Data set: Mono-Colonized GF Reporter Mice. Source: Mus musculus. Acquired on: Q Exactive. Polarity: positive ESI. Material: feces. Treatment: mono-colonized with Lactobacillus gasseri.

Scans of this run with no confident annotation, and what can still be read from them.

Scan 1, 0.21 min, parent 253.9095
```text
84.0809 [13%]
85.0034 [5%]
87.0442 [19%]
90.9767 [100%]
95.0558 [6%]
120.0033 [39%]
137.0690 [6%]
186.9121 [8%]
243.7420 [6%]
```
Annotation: Unknown.

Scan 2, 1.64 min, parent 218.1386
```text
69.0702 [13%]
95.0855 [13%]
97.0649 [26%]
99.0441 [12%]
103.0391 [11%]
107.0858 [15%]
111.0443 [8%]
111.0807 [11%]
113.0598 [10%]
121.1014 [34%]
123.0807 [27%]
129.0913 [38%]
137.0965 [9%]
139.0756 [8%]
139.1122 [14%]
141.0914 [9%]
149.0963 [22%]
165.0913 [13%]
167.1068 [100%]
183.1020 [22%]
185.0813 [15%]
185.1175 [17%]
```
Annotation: Peaks explained: 183.1020 C10H15O3+, 129.0913 C7H13O2+, 107.0858 C8H11+, 97.0649 C6H9O+. Ion C10H20NO4+, likely [M+NH4]+ of C10H16O4; structure open. (p = 0.94)

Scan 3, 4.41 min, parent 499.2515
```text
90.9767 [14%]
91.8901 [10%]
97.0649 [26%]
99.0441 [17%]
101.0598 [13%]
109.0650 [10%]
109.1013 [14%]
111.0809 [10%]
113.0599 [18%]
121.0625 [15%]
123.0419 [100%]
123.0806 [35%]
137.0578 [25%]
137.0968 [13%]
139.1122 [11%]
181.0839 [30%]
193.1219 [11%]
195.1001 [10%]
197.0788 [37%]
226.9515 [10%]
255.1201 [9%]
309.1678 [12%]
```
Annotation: Tentative formulas, best first: C23H40NaO10+ 0.32. Small ions: 139.1122 C9H15O+, 137.0968 C9H13O+, 111.0809 C7H11O+, 109.1013 C8H13+.
